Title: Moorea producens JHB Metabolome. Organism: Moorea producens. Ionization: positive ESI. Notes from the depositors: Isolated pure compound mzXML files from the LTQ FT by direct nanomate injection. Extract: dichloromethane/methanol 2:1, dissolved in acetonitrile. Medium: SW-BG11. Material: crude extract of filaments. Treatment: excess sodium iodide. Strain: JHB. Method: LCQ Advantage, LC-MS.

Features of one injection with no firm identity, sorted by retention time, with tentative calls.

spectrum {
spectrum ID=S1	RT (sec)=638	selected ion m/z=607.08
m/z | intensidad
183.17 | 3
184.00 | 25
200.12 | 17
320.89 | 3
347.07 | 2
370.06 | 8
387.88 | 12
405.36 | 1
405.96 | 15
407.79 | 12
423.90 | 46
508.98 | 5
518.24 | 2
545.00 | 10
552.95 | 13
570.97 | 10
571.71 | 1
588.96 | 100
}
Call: Likely inorganic or metal-containing ion.

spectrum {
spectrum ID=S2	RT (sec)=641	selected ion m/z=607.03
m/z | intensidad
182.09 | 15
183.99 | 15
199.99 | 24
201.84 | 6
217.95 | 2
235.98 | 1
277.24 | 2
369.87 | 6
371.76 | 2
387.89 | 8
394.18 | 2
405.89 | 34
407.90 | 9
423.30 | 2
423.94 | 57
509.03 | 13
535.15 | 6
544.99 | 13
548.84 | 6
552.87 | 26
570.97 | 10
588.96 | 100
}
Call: Likely inorganic or metal-containing ion.

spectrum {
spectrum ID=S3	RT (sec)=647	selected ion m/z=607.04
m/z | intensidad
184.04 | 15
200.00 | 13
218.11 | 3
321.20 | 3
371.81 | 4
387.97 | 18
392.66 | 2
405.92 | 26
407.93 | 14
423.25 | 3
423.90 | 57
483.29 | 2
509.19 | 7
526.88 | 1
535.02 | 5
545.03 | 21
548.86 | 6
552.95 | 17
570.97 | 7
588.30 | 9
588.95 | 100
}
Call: Likely inorganic or metal-containing ion.

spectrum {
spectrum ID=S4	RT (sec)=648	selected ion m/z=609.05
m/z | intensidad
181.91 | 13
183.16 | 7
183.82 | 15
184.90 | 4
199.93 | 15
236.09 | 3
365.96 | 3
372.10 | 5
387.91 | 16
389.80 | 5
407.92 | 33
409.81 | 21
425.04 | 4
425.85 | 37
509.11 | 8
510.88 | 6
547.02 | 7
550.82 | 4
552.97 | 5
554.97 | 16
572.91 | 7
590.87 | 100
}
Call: Likely inorganic or metal-containing ion.

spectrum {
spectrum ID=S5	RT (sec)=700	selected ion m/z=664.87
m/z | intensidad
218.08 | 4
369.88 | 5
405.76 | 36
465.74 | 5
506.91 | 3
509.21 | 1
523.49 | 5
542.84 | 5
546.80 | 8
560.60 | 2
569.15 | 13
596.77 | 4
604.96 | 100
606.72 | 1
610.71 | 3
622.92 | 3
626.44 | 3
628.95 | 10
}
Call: Likely inorganic or metal-containing ion.

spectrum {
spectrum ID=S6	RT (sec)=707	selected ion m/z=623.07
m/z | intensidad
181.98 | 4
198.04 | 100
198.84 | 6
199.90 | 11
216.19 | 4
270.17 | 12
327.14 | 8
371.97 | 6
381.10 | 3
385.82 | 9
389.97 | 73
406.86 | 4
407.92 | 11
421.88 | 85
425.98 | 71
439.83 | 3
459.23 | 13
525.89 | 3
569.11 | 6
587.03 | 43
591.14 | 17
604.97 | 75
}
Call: Likely inorganic or metal-containing ion.

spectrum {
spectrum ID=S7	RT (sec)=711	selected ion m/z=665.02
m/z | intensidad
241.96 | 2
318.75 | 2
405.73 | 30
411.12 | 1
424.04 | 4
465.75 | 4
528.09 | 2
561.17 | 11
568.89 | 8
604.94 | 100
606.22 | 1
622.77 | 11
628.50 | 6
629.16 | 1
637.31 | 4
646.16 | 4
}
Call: Likely inorganic or metal-containing ion.

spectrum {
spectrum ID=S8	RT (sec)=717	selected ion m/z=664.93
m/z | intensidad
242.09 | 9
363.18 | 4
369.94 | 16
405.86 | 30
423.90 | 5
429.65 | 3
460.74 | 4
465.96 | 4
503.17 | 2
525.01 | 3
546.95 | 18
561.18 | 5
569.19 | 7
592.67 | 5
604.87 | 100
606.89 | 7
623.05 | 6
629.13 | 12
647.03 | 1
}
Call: Likely inorganic or metal-containing ion.

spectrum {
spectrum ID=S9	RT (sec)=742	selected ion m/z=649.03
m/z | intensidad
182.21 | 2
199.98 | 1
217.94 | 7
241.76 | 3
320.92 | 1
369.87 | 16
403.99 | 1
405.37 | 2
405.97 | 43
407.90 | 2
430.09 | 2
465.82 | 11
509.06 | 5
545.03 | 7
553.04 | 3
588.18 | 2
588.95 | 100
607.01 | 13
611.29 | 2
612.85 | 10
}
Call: Likely inorganic or metal-containing ion.

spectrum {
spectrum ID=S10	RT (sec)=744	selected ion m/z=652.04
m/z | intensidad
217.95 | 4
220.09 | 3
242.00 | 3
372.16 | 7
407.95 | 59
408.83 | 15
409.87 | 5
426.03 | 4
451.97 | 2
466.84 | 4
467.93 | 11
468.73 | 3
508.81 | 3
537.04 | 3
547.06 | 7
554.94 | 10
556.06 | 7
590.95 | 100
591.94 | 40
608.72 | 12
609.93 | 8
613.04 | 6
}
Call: Likely inorganic or metal-containing ion.

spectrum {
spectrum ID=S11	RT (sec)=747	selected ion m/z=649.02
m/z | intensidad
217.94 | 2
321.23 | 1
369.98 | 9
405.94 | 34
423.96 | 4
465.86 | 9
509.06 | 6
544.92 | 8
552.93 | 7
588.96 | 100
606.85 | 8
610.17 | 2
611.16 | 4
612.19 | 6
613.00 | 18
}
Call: Likely inorganic or metal-containing ion.

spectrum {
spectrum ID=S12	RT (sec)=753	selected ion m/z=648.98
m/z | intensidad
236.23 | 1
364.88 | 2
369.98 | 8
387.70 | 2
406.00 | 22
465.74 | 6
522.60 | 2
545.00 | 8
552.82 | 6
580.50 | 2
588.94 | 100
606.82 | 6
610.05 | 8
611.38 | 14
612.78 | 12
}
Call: Likely inorganic or metal-containing ion.

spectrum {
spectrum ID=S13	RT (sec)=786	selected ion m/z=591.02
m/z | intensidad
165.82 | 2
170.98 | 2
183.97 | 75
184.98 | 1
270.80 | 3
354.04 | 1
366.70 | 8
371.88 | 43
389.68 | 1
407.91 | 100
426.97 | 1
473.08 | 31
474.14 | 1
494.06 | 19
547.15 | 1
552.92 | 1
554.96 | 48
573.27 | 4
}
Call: Likely inorganic or metal-containing ion.

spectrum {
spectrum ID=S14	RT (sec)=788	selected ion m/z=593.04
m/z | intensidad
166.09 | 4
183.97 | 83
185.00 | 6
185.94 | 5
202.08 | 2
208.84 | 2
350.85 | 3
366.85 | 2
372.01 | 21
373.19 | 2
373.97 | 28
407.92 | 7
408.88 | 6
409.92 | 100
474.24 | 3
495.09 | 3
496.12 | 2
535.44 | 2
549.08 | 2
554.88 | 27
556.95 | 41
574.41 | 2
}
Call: Likely inorganic or metal-containing ion.

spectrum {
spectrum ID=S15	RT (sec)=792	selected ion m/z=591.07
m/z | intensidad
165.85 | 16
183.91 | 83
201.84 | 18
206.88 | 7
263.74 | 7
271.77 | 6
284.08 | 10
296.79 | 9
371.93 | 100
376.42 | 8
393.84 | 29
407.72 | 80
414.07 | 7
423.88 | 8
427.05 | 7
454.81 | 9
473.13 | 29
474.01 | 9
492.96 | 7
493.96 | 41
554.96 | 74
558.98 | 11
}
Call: Likely inorganic or metal-containing ion.

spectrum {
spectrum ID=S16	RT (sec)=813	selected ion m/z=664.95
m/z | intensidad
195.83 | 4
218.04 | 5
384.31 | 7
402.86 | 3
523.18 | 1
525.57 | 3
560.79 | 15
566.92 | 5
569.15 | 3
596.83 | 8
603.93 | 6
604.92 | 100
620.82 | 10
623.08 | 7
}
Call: Likely inorganic or metal-containing ion.
